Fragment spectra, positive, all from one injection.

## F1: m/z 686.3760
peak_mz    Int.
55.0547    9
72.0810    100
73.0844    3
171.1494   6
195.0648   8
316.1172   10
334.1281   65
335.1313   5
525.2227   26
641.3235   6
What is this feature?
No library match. No confident formula. By mass alone: 171.1494 C9H19N2O+, 72.0810 C4H10N+, 55.0547 C4H7+. RT = 3.3 min

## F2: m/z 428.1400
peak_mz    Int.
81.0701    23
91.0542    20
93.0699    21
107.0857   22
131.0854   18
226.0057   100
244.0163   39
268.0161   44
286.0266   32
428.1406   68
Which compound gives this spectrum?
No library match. Ranked ion formulas (unconfirmed): C26H23NO3P+, score 0.61; C27H23ClNO2+, score 0.14. If right, neutral C26H22NO3P, [M+H]+. If C26H23NO3P+: assigned ions: 244.0163 C12H7NO3P+, 131.0854 C10H11+, 107.0857 C8H11+, 93.0699 C7H9+, 91.0542 C7H7+, 81.0701 C6H9+. RT = 3.1 min

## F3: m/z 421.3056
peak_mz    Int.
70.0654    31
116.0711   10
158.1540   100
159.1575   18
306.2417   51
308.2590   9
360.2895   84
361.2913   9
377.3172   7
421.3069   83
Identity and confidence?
Tentative composition C24H41N2O4+. Estimated probability 0.83. RT = 3.3 min.
Annotated peaks: 70.0654 C4H8N+; 116.0711 C5H10NO2+; 158.1540 C9H20NO+; 306.2417 C19H32NO2+; 308.2590 C19H34NO2+; 360.2895 C23H38NO2+; 377.3172 C23H41N2O2+; 421.3069 precursor

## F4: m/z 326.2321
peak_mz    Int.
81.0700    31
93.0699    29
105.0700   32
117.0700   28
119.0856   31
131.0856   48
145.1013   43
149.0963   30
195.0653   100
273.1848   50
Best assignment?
Ion C18H32NO4+, likely [M+NH4]+ of C18H28O4; structure open. Estimated probability 0.95. RT = 3.2 min.
Annotated peaks: 81.0700 C6H9+; 93.0699 C7H9+; 105.0700 C8H9+; 117.0700 C9H9+; 119.0856 C9H11+; 131.0856 C10H11+; 145.1013 C11H13+; 149.0963 C10H13O+; 273.1848 C18H25O2+

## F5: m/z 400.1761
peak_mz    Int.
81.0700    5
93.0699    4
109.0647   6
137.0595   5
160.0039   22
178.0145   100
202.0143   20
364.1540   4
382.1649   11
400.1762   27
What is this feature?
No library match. Ranked ion formulas (unconfirmed): C22H26NO6+, score 0.80; C17H31NNaO6S+, score 0.14. If right, neutral C22H25NO6, [M+H]+. If C22H26NO6+: peaks explained: 382.1649 C22H24NO5+, 364.1540 C22H22NO4+, 137.0595 C8H9O2+, 109.0647 C7H9O+, 93.0699 C7H9+, 81.0700 C6H9+. Losses from the precursor: H2O to 382.1649. RT = 3.1 min

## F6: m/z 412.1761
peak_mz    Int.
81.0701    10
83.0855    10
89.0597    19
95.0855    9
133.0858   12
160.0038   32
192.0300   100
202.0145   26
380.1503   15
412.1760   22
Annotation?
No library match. Ranked ion formulas (unconfirmed): C18H31NNaO6S+, score 0.16. Losses from the precursor: CH4O to 380.1503. By mass alone: 95.0855 C7H11+, 89.0597 C4H9O2+, 83.0855 C6H11+, 81.0701 C6H9+. Possible markers: 89.0597 (polyethylene glycol unit). RT = 3.1 min

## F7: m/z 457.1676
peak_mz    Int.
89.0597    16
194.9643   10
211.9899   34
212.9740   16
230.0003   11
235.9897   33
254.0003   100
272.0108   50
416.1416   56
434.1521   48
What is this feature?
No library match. No confident formula. By mass alone: 89.0597 C4H9O2+. Possible markers: 89.0597 (polyethylene glycol unit). RT = 3.1 min

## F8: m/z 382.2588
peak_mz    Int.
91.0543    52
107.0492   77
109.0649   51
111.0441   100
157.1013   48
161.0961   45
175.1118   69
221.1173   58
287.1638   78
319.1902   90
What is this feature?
Tentative composition C21H36NO5+. Estimated probability 0.83. RT = 3.6 min.
Annotated peaks: 91.0543 C7H7+; 107.0492 C7H7O+; 109.0649 C7H9O+; 111.0441 C6H7O2+; 157.1013 C12H13+; 161.0961 C11H13O+; 175.1118 C12H15O+; 221.1173 C13H17O3+; 287.1638 C18H23O3+; 319.1902 C19H27O4+

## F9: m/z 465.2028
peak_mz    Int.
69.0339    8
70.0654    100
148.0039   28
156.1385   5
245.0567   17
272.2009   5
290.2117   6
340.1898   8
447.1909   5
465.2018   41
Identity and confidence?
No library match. Ranked ion formulas (unconfirmed): C21H34N2NaO6S+, score 0.21. By mass alone: 156.1385 C9H18NO+, 70.0654 C4H8N+, 69.0339 C4H5O+. Possible markers: 70.0654 (proline immonium). RT = 3.2 min

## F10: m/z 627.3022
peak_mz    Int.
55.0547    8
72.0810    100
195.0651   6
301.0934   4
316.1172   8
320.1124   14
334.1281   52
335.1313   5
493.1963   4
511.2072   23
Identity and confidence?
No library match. No confident formula. By mass alone: 72.0810 C4H10N+, 55.0547 C4H7+. RT = 3.1 min

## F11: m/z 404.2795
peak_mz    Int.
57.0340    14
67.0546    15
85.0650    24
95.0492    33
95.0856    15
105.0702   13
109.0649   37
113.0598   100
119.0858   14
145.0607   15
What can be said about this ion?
Tentative composition C24H38NO4+. This scan alone may not settle the call. Estimated probability 0.88. RT = 3.9 min.
Annotated peaks: 57.0340 C3H5O+; 67.0546 C5H7+; 85.0650 C5H9O+; 95.0492 C6H7O+; 95.0856 C7H11+; 105.0702 C8H9+; 109.0649 C7H9O+; 113.0598 C6H9O2+; 119.0858 C9H11+

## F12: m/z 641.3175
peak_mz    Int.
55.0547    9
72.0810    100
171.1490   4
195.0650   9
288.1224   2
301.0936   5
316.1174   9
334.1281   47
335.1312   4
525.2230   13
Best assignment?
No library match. No confident formula. By mass alone: 72.0810 C4H10N+, 55.0547 C4H7+. RT = 3.3 min

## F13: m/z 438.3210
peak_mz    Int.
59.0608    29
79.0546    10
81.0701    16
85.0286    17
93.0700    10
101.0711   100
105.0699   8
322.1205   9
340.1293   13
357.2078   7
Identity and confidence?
Tentative composition C25H44NO5+. Some main peaks are unassigned, so the spectrum may be mixed. RT = 3.8 min

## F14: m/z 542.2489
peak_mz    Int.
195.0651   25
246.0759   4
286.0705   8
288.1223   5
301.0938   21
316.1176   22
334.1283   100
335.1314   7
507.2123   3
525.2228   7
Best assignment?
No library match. Ranked ion formulas (unconfirmed): C28H36N3O8+, score 0.40. RT = 3.2 min

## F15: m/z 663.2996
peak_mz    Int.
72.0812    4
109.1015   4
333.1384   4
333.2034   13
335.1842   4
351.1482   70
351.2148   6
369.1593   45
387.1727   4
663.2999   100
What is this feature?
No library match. No confident formula. By mass alone: 109.1015 C8H13+, 72.0812 C4H10N+. RT = 3.5 min

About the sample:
Source given for the study: environmental samples
MS platform: Q Exactive
Preparation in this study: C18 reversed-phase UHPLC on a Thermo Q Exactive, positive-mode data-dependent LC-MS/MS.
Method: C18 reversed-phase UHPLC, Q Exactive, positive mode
Project: EMP 500 Metabolomics
